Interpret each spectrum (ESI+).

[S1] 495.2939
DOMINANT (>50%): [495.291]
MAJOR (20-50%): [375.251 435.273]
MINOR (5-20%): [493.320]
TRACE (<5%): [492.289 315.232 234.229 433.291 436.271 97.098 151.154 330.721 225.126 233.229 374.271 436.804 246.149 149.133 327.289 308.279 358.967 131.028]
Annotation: Ion formula probably C25H44NaO8+. This scan alone may not settle the call. Elutes at 6.7 min.

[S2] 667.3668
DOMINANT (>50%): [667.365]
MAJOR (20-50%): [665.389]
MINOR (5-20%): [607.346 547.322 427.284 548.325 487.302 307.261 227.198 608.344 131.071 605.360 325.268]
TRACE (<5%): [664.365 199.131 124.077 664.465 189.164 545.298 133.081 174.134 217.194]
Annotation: Losses from the precursor: C2H4O2 to 607.346, C6H12O6 to 487.302. By mass alone: 174.134 C6H16N5O+, 131.071 C6H11O3+. Elutes at 6.7 min.

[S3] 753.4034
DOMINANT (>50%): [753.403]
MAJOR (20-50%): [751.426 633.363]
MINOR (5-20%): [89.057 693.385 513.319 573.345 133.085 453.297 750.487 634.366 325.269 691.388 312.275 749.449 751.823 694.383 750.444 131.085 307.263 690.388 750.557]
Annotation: By mass alone: 131.085 C10H11+. Elutes at 6.7 min.

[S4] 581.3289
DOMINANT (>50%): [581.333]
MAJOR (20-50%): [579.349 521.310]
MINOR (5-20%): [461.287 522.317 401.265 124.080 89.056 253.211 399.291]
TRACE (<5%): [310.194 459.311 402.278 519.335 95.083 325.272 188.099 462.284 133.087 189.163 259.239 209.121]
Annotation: Losses from the precursor: C6H12O6 to 401.265. By mass alone: 133.087 C6H13O3+. Elutes at 6.7 min.

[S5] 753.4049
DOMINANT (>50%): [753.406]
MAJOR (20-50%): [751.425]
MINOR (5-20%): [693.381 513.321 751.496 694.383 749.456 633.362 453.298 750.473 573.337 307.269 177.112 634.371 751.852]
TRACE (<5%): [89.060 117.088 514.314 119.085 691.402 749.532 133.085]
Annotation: Losses from the precursor: C2H4O2 to 693.381, C6H12O6 to 573.337. By mass alone: 119.085 C9H11+, 89.060 C4H9O2+. Often a marker: 89.060 (polyethylene glycol unit); isomers are possible. Elutes at 6.7 min.

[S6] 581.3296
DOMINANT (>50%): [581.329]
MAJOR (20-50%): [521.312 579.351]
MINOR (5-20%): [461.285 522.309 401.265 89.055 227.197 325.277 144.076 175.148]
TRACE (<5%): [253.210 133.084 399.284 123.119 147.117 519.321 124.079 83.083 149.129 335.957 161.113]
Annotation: Ion formula probably C31H49O10+. This scan alone may not settle the call. Elutes at 6.7 min.

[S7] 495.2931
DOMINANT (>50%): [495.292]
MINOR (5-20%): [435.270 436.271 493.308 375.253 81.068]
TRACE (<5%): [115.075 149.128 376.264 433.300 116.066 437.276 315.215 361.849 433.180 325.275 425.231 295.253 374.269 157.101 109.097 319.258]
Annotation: Ion formula probably C25H44NaO8+. Elutes at 6.7 min.

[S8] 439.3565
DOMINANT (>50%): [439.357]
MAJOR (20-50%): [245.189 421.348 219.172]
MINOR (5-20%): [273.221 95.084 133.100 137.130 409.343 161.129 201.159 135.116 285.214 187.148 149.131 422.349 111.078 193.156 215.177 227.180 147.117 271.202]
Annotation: Ion formula probably C30H47O2+. This scan alone may not settle the call. Elutes at 6.7 min.

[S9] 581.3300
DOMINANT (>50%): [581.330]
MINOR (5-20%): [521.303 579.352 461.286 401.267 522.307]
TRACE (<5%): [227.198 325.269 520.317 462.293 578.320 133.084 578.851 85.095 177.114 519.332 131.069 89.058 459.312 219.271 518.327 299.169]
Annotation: Ion formula probably C31H49O10+. This scan alone may not settle the call. Elutes at 6.7 min.

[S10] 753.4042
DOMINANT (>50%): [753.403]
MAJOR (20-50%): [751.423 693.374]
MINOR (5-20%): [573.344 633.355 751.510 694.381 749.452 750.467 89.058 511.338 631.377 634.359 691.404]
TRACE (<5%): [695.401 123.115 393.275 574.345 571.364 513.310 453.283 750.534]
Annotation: Not annotated. Elutes at 6.7 min.

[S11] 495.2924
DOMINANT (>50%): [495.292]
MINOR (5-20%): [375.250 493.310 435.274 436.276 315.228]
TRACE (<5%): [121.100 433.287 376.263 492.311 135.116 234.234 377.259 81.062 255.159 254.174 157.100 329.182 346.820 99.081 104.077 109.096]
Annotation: Ion formula probably C25H44NaO8+. Elutes at 6.7 min.
Peaks:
495.292 C25H44NaO8+ precursor
435.274 C25H39O6+
315.228 C19H32NaO2+
255.159 C14H23O4+
157.100 C12H13+
135.116 C10H15+
121.100 C9H13+
99.081 C6H11O+

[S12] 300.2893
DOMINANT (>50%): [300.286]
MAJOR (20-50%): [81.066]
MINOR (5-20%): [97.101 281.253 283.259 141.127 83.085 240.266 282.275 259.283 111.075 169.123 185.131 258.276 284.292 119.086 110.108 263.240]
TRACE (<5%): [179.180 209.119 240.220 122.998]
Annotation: By mass alone: 97.101 C7H13+, 83.085 C6H11+. Elutes at 6.7 min.

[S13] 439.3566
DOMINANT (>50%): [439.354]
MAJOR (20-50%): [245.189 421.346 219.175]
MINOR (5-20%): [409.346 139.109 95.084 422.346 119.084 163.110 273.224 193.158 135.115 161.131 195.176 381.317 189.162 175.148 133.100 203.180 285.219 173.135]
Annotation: Ion formula C30H47O2+; adduct and structure open. Elutes at 6.7 min.

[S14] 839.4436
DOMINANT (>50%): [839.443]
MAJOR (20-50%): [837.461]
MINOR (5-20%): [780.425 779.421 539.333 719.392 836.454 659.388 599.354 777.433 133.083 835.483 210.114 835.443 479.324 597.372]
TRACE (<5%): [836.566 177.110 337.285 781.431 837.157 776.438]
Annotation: Ion formula probably C41H68NaO16+. This scan alone may not settle the call. Elutes at 6.7 min.

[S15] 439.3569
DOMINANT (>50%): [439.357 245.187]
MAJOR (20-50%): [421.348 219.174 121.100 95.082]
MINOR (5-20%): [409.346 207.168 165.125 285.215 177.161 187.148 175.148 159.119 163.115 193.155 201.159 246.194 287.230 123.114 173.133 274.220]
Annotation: Ion formula C30H47O2+; adduct and structure open. This scan alone may not settle the call. Elutes at 6.7 min.

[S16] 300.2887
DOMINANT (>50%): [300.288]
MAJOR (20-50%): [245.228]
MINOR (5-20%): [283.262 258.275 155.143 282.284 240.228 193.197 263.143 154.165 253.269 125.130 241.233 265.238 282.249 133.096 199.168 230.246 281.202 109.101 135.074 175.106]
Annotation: Ion formula probably C18H38NO2+. Elutes at 6.7 min.

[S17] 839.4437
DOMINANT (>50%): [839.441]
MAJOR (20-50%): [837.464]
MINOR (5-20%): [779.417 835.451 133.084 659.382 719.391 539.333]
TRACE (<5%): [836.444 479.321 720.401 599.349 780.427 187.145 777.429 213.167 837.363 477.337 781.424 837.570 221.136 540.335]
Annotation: Ion formula probably C41H68NaO16+. This scan alone may not settle the call. Elutes at 6.7 min.

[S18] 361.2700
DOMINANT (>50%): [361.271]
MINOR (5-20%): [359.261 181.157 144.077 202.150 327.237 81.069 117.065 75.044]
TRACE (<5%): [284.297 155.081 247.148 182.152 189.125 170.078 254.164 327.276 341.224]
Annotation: Ion formula probably C21H38NaO3+. Another ion of the same compound would help confirm this. Elutes at 6.7 min.

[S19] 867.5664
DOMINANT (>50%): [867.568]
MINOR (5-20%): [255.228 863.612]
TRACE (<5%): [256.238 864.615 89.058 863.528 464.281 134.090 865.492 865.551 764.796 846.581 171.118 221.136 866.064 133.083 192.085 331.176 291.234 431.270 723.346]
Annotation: Ion formula probably C42H84NaO16+. Another ion of the same compound would help confirm this. Elutes at 6.8 min.

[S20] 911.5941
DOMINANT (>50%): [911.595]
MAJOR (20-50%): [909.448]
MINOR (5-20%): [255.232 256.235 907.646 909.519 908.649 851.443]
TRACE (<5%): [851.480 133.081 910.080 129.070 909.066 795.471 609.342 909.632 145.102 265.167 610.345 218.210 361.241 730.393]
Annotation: Ion formula probably C62H80NaO4+. Another ion of the same compound would help confirm this. Elutes at 6.8 min.

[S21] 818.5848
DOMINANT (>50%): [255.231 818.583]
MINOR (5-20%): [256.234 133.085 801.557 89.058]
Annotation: Tentatively CCCCCCCCCCCCCC(=O)OCCOCCOCCOCCOCCOCCOCCOCCOCCOCCOCCOCCOCCO or a related isomer (C40H80O15, [M+NH4]+). This scan alone may not settle the call. Elutes at 6.8 min.
Ranked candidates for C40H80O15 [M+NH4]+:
CCCCCCCCCCCCCC(=O)OCCOCCOCCOCCOCCOCCOCCOCCOCCOCCOCCOCCOCCO (0.64)
none of these (0.36)
Peaks:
818.583 C40H84NO15+ precursor
801.557 C40H81O15+
255.231 C16H31O2+
133.085 C6H13O3+

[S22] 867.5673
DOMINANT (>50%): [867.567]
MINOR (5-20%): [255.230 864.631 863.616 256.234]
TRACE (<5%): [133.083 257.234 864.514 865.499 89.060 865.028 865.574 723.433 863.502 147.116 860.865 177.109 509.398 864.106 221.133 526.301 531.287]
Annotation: Ion formula probably C42H84NaO16+. Another ion of the same compound would help confirm this. Elutes at 6.8 min.

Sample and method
Organism: Homo sapiens
Instrument: maXis
Study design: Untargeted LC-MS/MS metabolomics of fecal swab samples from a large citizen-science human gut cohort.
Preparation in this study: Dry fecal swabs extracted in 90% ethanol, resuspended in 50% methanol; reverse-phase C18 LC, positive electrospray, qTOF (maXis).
Clinical group: unhealthy (not otherwise specified)
Material: feces
Extract: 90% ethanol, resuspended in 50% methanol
Title: AmericanGut3K dataset
Tags: Fecal
